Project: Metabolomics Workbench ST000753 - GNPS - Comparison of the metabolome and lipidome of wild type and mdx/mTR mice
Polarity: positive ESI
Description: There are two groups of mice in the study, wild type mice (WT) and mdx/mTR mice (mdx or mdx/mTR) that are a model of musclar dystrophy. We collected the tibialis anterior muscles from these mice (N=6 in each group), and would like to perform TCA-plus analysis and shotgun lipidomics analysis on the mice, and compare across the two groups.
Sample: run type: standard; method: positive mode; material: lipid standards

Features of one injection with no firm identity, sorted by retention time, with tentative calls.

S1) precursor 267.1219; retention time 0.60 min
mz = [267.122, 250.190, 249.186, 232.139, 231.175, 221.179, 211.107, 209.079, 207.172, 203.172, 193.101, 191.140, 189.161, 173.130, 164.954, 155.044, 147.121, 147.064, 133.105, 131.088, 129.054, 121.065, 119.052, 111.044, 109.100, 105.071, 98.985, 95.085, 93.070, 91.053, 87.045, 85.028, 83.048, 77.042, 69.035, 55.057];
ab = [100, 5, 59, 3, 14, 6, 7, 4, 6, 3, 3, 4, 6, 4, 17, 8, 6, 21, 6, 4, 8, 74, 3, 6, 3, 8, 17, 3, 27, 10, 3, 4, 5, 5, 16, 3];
Neutral losses: C6H10O4 to 121.065. By mass alone: 93.070 C7H9+, 85.028 C4H5O2+.

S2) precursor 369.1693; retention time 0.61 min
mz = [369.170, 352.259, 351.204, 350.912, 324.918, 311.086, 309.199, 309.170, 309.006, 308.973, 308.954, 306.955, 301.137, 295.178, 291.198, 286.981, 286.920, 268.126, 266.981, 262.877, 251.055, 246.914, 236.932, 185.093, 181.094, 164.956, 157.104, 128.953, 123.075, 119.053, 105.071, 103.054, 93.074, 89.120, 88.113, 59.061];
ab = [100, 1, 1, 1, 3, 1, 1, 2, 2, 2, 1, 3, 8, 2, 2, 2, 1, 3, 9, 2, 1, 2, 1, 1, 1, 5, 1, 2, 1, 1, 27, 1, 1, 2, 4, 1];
Tentative composition C22H25O5+.

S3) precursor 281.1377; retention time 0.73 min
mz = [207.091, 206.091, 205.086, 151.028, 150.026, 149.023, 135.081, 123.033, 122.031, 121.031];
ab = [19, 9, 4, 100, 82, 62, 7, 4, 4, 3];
Tentative composition C15H21O5+. Much of the strong signal is not assigned to this ion.

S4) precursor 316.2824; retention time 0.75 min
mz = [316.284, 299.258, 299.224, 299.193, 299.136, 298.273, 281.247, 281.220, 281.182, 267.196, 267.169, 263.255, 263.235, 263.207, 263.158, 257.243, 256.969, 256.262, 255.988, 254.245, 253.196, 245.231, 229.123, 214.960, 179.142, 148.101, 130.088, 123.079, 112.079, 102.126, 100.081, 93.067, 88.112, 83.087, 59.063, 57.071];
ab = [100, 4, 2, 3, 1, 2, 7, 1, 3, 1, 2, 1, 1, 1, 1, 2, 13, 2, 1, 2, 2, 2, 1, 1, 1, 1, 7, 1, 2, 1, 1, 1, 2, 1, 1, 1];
Neutral losses: H2O to 298.273, H2O + NH3 to 281.247, C2H4O2 to 256.262. By mass alone: 88.112 C5H14N+.

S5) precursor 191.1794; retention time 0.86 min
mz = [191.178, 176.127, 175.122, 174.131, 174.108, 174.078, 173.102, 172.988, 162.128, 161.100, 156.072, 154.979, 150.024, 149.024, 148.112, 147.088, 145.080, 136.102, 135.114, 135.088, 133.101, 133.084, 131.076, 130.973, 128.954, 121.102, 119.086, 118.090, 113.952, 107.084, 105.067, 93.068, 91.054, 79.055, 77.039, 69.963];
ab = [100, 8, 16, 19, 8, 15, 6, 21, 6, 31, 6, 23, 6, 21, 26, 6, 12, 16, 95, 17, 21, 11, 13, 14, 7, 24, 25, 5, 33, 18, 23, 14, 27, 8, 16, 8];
By mass alone: 133.101 C10H13+, 121.102 C9H13+, 119.086 C9H11+, 91.054 C7H7+, 79.055 C6H7+, 77.039 C6H5+. Often a marker: 91.054 (benzyl or tropylium); isomers are possible.

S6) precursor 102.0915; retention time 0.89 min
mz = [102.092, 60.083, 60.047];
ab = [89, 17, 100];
Tentative composition C5H12NO+.

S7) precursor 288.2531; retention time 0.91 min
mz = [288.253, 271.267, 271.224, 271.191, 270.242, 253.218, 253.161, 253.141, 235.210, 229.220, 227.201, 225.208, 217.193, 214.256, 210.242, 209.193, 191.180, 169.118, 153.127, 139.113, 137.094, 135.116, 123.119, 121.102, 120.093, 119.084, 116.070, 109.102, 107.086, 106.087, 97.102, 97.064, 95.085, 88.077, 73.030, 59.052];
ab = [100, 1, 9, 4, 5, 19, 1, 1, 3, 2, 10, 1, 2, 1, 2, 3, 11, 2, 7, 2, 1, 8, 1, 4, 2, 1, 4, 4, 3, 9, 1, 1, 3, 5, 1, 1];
The ion is C16H34NO3+.

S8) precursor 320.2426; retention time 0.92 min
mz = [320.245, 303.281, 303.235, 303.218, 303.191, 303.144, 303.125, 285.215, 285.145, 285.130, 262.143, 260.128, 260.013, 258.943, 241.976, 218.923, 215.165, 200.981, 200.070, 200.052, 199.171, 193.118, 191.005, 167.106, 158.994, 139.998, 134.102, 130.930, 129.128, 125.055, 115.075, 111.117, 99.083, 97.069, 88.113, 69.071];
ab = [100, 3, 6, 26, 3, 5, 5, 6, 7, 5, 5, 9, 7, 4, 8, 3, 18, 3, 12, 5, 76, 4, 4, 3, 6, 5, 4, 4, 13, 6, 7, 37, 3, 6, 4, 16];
Tentative composition C16H34NO5+.

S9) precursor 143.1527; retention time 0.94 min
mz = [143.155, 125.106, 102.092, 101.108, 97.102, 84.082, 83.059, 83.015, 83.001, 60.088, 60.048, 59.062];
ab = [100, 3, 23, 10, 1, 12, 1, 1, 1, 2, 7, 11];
Unknown.

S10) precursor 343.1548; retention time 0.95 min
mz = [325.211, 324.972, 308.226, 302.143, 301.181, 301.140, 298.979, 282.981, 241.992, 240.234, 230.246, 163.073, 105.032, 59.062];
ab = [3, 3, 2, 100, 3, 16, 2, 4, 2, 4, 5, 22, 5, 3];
Tentative composition C20H23O5+. A better scan would help confirm this. Much of the strong signal is not assigned to this ion.

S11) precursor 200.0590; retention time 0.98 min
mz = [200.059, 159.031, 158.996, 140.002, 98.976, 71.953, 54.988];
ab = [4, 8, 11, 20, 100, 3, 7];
Likely calcium adduct ion: CaC7H14NO3+. (p = 0.58)

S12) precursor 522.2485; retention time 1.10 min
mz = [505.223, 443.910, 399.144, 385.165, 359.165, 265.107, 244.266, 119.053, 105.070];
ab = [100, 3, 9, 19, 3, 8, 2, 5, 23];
Neutral losses: NH3 to 505.223. Candidate ion formulas, none certain: C30H36NO7+ (77% of fragment height); C25H41NNaO7S+ (83% of fragment height). Top candidate: [M+NH4]+ of C30H32O7. If C30H36NO7+: fragments: 505.223 C30H33O7+, 399.144 C22H23O7+, 385.165 C22H25O6+, 265.107 C14H17O5+, 105.070 C8H9+.

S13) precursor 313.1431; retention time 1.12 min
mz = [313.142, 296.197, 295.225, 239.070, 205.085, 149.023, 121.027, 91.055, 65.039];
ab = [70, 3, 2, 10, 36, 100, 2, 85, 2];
ion = ["C19H21O4+ (precursor)", "", "", "C15H11O3+ (loss of C4H10O)", "C12H13O3+", "C8H5O3+", "", "", ""]
[M+H]+ of C19H20O4; probably Benzyl butyl phthalate, CCCCOC(=O)c1ccccc1C(=O)OCc1ccccc1 or a near isomer. Likely class: Benzene and substituted derivatives. (p = 0.81).
Candidates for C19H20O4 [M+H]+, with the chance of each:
  Benzyl butyl phthalate, CCCCOC(=O)c1ccccc1C(=O)OCc1ccccc1 (45%)
  other (55%)

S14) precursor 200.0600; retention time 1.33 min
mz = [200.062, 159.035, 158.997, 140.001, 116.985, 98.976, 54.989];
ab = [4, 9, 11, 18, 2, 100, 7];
Likely calcium adduct ion: CaC7H14NO3+. (p = 0.58)

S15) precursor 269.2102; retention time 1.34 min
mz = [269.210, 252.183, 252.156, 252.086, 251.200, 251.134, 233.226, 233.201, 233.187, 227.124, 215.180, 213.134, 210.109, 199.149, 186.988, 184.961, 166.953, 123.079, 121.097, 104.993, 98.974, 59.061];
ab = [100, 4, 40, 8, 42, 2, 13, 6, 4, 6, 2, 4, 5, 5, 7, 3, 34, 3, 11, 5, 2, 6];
Tentative composition C16H29O3+.

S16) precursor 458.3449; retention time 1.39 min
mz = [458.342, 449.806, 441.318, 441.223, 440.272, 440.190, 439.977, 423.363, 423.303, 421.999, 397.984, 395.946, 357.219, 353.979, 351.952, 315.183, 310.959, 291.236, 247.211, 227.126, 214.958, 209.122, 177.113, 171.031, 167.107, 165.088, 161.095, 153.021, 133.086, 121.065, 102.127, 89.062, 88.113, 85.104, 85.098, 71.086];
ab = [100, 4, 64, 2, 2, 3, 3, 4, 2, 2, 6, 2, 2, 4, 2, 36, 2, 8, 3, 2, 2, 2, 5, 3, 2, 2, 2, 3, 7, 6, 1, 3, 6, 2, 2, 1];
Neutral losses: NH3 to 441.318. By mass alone: 121.065 C8H9O+.
